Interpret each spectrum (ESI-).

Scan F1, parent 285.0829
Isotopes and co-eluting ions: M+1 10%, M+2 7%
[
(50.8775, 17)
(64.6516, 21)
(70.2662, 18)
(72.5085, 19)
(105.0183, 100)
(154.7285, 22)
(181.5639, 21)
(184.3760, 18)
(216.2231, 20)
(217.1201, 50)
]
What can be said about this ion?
Tentative composition C9H17O10-. Much of the strong signal is not assigned to this ion. Retention 155 s. CE 57.

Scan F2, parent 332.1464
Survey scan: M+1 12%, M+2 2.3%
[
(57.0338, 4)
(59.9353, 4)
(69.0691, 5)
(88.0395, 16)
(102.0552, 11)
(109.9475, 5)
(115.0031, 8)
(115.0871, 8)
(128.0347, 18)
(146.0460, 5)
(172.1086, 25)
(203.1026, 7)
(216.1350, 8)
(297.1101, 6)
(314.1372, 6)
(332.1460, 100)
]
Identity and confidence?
Tentative composition C13H22N3O7-. Retention 165 s. CE 57.
Candidates for C13H23N3O7 [M-H]-, with the chance of each: Val-Ser-Glu, CC(C)C(N)C(=O)NC(CO)C(=O)NC(CCC(=O)O)C(=O)O (0.13); Thr-Val-Asp, CC(C)C(NC(=O)C(N)C(C)O)C(=O)NC(CC(=O)O)C(=O)O (0.07); Val-Thr-Asp, CC(C)C(N)C(=O)NC(C(=O)NC(CC(=O)O)C(=O)O)C(C)O (0.05); Ser-Val-Glu, CC(C)C(NC(=O)C(N)CO)C(=O)NC(CCC(=O)O)C(=O)O (0.04); COC(=O)C(CCCCN)NC(=O)NC(CCC(=O)O)C(=O)O (0.03); other (0.68)

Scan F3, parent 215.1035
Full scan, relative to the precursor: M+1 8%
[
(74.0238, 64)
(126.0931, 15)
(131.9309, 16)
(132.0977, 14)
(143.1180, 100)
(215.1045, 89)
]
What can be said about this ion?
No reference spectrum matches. Candidate ion formulas, none certain: C9H15N2O4- 0.56. Top candidate: [M-H]- of C9H16N2O4. Retention 92 s. CE 57.

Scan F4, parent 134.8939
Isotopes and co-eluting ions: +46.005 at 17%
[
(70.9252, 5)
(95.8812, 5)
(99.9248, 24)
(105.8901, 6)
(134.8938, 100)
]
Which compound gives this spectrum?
Reads as inorganic or metal-containing ion. Retention 213 s. CE 57.

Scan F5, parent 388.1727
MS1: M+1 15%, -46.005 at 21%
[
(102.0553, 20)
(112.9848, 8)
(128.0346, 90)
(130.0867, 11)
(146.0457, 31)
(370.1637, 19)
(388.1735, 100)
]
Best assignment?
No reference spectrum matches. Formula: undetermined. Retention 164 s. CE 57.

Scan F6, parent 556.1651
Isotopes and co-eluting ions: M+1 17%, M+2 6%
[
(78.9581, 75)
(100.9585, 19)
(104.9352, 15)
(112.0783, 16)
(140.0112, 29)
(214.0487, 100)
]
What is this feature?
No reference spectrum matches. Candidate ion formulas, none certain: C28H32NO7P2- 0.44. Retention 172 s. CE 57.

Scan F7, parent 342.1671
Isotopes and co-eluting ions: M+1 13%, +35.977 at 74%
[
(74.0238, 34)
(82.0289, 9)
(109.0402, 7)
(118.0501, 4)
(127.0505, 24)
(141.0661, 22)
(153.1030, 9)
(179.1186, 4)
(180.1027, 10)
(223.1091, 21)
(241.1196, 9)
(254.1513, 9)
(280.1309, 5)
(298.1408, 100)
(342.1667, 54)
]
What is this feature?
C15H24N3O6-; most likely C15H25N3O6 as [M-H]-. No structure assigned. Retention 133 s. CE 57.
Candidates for C15H25N3O6 [M-H]-, with the chance of each: CC(C)CC(NC(=O)C1CCC(=O)N1)C(=O)NC(C(=O)O)C(C)O (in silico) (0.06); CCC(C)C(NC(=O)C1CCC(=O)N1)C(=O)NC(C(=O)O)C(C)O (in silico) (0.05); other (0.89)

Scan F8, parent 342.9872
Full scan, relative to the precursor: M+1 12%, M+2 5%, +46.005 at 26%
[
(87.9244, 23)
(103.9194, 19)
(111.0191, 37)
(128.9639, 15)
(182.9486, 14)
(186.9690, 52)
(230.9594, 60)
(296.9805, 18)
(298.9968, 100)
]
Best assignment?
Reads as inorganic or metal-containing ion. Retention 101 s. CE 57.

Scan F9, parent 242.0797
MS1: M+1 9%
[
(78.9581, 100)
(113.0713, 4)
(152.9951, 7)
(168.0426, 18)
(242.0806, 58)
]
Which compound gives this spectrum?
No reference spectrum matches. Candidate ion formulas, none certain: C7H17NO6P- 0.84. Top candidate: [M-H]- of C7H18NO6P. Retention 168 s. CE 57.

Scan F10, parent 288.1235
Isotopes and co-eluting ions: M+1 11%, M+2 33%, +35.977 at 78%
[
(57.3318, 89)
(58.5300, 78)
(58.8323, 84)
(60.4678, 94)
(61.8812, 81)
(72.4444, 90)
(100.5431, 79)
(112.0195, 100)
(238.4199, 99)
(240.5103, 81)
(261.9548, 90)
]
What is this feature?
The ion is C11H19ClN5O2-. Another ion of the same compound would help confirm this. Much of the strong signal is not assigned to this ion. Retention 135 s. CE 57.

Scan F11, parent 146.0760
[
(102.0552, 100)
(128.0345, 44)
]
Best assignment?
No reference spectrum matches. Formula: undetermined. The spectrum may be mixed. Retention 169 s. CE 57.

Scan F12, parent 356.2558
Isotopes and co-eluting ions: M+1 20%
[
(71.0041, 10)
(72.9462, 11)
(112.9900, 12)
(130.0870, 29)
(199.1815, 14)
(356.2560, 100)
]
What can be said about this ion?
[M-H]- of C18H35N3O4; a weak lead is Ile-Ile-Leu, CCC(C)C(N)C(=O)NC(C(=O)NC(CC(C)C)C(=O)O)C(C)CC or something close to it. This scan alone may not settle the call. Retention 114 s. CE 57.

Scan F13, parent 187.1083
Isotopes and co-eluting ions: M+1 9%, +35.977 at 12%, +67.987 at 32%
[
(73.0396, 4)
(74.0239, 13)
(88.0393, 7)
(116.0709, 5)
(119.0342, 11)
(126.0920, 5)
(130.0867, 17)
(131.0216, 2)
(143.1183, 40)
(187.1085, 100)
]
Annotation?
The ion is C8H15N2O3-. Likely class: Carboxylic acids and derivatives. This scan alone may not settle the call. Retention 152 s. CE 57.

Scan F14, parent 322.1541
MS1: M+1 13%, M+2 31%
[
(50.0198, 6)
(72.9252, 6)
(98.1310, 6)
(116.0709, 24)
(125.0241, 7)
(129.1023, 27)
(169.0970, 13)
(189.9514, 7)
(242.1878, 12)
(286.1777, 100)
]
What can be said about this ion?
C13H25ClN3O4-; most likely C13H25N3O4 as [M+Cl]-. No structure assigned. Retention 145 s. CE 57.

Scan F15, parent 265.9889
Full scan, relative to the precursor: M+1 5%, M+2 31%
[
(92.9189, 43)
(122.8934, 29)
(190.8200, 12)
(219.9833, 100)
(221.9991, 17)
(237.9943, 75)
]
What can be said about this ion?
Reads as inorganic or metal-containing ion. Retention 143 s. CE 57.

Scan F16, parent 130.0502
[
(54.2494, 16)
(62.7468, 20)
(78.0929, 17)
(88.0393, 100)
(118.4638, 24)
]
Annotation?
C5H8NO3-; most likely C5H9NO3 as [M-H]-. No structure assigned. This scan alone may not settle the call. The spectrum may be mixed. Retention 91 s. CE 57.
Candidates for C5H9NO3 [M-H]-, with the chance of each: N-acetylalanine, CC(=O)NC(C)C(=O)O (0.37); 2-(1-hydroxyethenylamino)propanoic acid, C=C(O)NC(C)C(=O)O (0.13); N-Acetyl-beta-alanine, CC(=O)NCCC(=O)O (0.09); other (0.41)

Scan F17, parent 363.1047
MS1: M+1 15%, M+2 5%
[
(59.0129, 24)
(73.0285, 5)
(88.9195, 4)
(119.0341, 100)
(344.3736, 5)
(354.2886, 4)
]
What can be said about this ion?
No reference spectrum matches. Candidate ion formulas, none certain: C13H19N2O10- 0.47; C11H24O11P- 0.36. Retention 99 s. CE 57.

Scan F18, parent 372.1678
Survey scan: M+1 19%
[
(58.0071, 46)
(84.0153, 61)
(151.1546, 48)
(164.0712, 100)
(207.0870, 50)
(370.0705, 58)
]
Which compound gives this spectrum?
Tentative composition C15H28ClN3NaO4-. Another ion of the same compound would help confirm this. Retention 137 s. CE 57.

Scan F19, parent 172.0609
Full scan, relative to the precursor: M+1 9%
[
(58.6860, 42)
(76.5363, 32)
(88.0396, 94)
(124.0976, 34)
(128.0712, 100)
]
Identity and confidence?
C7H10NO4-; most likely C7H11NO4 as [M-H]-. No structure assigned. Retention 95 s. CE 57.
Candidates for C7H11NO4 [M-H]-, with the chance of each: CC(O)C(=O)NCC=CC(=O)O (in silico) (0.07); CC(C=O)C(=O)NC(C)C(=O)O (in silico) (0.03); other (0.90)

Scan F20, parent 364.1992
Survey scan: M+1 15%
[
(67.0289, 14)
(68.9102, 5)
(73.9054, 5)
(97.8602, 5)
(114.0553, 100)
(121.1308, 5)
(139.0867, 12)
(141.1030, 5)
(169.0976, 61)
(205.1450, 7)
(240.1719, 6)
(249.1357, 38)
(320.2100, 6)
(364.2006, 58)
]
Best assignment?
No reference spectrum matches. Formula: undetermined. Retention 164 s. CE 57.

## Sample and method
Mass spectrometer: Thermo Q Exactive HF hybrid Orbitrap
Run type: pooled QC
Sample metadata: chromatography: HILIC; ACQUITY UPLC BEH Amide (150 x 2.1mm,1.7um); factor: Pool; material: Media
Dataset: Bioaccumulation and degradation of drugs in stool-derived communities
